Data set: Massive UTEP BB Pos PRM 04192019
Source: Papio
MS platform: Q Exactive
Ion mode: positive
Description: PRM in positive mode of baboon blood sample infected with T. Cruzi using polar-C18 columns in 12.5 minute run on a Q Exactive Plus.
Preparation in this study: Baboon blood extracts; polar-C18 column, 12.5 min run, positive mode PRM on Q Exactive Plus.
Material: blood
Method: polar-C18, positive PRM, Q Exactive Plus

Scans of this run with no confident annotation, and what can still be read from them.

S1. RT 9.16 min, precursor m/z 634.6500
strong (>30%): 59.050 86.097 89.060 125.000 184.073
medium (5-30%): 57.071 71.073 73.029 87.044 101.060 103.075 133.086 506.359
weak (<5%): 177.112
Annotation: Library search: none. Formula: undetermined. Small ions: 89.060 C4H9O2+, 87.044 C4H7O2+, 86.097 C5H12N+, 59.050 C3H7O+, 57.071 C4H9+. Often a marker: 89.060 (polyethylene glycol unit); isomers are possible.

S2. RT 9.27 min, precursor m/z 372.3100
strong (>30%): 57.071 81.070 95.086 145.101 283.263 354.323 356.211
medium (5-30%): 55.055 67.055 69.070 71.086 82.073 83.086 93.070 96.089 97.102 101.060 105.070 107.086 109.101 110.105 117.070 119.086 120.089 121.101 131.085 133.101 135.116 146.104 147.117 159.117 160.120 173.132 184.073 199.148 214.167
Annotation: Best ion formula, uncertain: C21H42NO4+. Confidence 0.78.

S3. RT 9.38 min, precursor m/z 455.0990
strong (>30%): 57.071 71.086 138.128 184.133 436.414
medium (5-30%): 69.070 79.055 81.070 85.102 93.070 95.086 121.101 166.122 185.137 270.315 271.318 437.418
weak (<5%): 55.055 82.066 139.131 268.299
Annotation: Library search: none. Formula: undetermined. Small ions: 93.070 C7H9+, 85.102 C6H13+, 71.086 C5H11+, 69.070 C5H9+, 57.071 C4H9+.

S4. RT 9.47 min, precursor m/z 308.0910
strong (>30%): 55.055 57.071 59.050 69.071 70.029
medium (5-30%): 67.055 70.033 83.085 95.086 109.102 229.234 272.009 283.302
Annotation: Best ion formula, uncertain: C18H14NO4+. This scan alone may not settle the call.

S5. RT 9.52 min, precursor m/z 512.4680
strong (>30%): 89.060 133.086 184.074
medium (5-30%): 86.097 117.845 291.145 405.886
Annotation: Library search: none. Formula: undetermined. Small ions: 89.060 C4H9O2+, 86.097 C5H12N+. Often a marker: 89.060 (polyethylene glycol unit); isomers are possible.

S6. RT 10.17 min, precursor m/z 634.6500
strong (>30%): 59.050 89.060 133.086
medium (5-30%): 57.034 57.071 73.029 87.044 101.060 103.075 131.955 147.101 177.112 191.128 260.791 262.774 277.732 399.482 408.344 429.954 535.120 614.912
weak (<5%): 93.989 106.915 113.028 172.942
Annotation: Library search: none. Formula: undetermined. Small ions: 89.060 C4H9O2+, 87.044 C4H7O2+, 73.029 C3H5O2+, 59.050 C3H7O+, 57.071 C4H9+. Often a marker: 89.060 (polyethylene glycol unit); isomers are possible.

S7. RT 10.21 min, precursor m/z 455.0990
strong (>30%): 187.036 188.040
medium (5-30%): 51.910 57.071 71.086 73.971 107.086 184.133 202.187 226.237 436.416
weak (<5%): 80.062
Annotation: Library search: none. Formula: undetermined. Small ions: 107.086 C8H11+, 71.086 C5H11+, 57.071 C4H9+.

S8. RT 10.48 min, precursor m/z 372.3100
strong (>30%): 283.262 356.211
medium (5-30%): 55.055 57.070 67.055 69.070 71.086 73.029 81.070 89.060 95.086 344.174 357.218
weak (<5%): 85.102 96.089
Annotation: Best ion formula, uncertain: C21H42NO4+. Confidence 0.63.

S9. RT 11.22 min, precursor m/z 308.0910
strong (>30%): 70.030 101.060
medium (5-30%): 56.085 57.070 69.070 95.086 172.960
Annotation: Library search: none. Formula: undetermined. Small ions: 95.086 C7H11+, 69.070 C5H9+, 57.070 C4H9+.

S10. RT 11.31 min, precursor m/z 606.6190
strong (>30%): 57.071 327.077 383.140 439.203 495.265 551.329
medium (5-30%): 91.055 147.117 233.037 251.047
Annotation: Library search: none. Formula: undetermined. Small ions: 91.055 C7H7+, 57.071 C4H9+.

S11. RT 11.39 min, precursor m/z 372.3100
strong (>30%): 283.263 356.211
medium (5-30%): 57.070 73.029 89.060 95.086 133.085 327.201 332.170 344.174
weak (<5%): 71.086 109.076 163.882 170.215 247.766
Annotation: Best ion formula, uncertain: C21H42NO4+. This spectrum alone may not be enough to confirm it. Confidence 0.65.

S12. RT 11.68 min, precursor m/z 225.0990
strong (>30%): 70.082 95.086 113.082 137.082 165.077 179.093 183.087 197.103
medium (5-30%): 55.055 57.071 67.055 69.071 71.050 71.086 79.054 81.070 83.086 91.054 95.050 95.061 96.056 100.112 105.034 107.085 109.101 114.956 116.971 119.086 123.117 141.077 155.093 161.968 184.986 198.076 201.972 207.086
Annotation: Likely formula C9H12N4O3 ([M+H]+, ion C9H13N4O3+). Confidence 0.78.

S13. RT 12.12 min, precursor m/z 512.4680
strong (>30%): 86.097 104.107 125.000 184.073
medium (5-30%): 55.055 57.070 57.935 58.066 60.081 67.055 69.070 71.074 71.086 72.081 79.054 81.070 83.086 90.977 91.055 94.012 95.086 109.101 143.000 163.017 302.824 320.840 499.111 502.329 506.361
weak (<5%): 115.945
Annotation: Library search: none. Formula: undetermined. Small ions: 104.107 C5H14NO+, 95.086 C7H11+, 86.097 C5H12N+, 81.070 C6H9+, 67.055 C5H7+. Often a marker: 104.107 (choline); isomers are possible.

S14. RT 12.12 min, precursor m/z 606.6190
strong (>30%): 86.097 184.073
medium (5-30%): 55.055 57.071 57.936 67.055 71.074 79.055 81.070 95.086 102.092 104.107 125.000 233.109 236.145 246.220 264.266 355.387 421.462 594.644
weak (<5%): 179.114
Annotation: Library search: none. Formula: undetermined. Small ions: 104.107 C5H14NO+, 86.097 C5H12N+, 81.070 C6H9+, 57.071 C4H9+, 55.055 C4H7+.

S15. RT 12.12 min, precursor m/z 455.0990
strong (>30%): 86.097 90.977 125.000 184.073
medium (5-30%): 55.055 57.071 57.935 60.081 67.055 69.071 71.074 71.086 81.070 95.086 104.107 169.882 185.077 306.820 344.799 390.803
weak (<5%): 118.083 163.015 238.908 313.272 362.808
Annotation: Likely inorganic or metal-containing ion. This scan alone may not settle the call. Confidence 0.78.

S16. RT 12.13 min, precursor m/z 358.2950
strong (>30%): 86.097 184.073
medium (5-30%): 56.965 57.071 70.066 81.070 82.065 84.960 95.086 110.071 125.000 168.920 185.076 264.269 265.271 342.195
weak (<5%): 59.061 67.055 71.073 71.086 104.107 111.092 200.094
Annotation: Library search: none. Formula: undetermined. Small ions: 86.097 C5H12N+, 82.065 C5H8N+, 81.070 C6H9+, 70.066 C4H8N+, 57.071 C4H9+.
